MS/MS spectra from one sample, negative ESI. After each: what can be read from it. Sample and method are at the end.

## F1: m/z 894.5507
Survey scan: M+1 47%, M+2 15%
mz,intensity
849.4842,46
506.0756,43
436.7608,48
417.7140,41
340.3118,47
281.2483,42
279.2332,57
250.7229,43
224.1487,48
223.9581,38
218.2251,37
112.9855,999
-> Best ion formula, uncertain: C48H81NO12P-. A better scan would help confirm this. Some main peaks are unassigned, so the spectrum may be mixed. tR 11.0 min. Energy setting: 30.

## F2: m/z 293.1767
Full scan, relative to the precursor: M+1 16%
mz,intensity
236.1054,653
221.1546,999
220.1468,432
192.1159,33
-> Candidate ion formulas, none certain: C17H25O4-, score 0.89. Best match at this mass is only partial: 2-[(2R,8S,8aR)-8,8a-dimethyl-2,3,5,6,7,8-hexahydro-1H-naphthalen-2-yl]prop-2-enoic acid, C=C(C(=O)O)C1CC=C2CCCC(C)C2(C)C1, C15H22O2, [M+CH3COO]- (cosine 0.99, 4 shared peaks). tR 11.1 min. Energy setting: 30.

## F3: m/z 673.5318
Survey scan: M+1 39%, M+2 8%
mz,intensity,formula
673.5291,999,precursor
546.9695,17,
294.1668,18,
277.1224,120,
255.2323,23,C16H31O2-
217.2771,20,
175.1429,16,
165.9416,16,
140.0116,324,C2H7NO4P-
78.9586,56,O3P-
-> Best ion formula, uncertain: C37H74N2O6P-. A better scan would help confirm this. tR 11.1 min. Energy setting: 30.

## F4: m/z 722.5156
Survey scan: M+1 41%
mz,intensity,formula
704.2433,58,
539.8451,39,
462.2983,85,C23H45NO6P-
406.9992,40,
356.8157,38,
316.0797,44,
279.2329,435,C18H31O2-
277.2173,999,C18H29O2-
275.2000,37,
233.2777,39,
109.9670,39,
-> Likely the lipid PE O-36:5 (C41H74NO7P, [M-H]-). tR 11.1 min. Energy setting: 30.

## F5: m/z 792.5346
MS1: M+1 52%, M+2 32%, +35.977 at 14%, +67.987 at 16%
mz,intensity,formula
742.5399,111,
732.5660,131,
731.5615,20,
480.3096,44,
281.2479,46,C18H33O2-
279.2329,999,C18H31O2-
255.2329,371,C16H31O2-
253.2170,48,C16H29O2-
224.0691,23,
168.0429,81,
148.8517,24,
148.8431,32,
148.8322,56,
148.8219,30,
-> A weak lead: PC 34:2, C42H80NO8P, [M+Cl]-. tR 11.1 min. Energy setting: 30.

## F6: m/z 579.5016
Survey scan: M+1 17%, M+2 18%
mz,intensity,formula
579.4995,50,precursor
315.2541,46,C18H35O4-
313.2386,172,C18H33O4-
297.2434,435,C18H33O3-
295.2278,956,C18H31O3-
283.2643,999,C18H35O2-
281.2486,426,C18H33O2-
277.2173,240,C18H29O2-
171.1025,95,C9H15O3-
-> Best ion formula, uncertain: C36H67O5-. Likely class: Fatty Acyls. tR 11.1 min. Energy setting: 30.

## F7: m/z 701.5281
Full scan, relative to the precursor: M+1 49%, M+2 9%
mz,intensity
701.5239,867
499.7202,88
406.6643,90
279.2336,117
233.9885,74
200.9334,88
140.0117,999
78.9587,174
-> Candidate ion formulas, none certain: C43H74O5P-, score 0.11. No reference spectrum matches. tR 11.1 min. Energy setting: 30.

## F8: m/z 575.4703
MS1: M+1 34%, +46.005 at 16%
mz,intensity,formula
311.2227,304,C18H31O4-
293.2122,382,C18H29O3-
281.2484,999,C18H33O2-
275.2015,70,C18H27O2-
202.8898,47,
171.1023,65,C9H15O3-
-> Best ion formula, uncertain: C36H63O5-. Likely class: Fatty Acyls. tR 11.1 min. Energy setting: 30.

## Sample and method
Organism: Helicoverpa armigera
Mass spectrometer: Thermo Fusion Tribrid Orbitrap
Study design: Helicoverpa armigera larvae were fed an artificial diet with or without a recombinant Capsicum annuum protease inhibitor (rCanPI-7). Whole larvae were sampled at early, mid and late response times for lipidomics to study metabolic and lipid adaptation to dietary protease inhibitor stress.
Method: negative mode
Medium: artificial diet
Time: late response (48 h)
Material: whole larvae
Treatment: artificial diet (control)
Data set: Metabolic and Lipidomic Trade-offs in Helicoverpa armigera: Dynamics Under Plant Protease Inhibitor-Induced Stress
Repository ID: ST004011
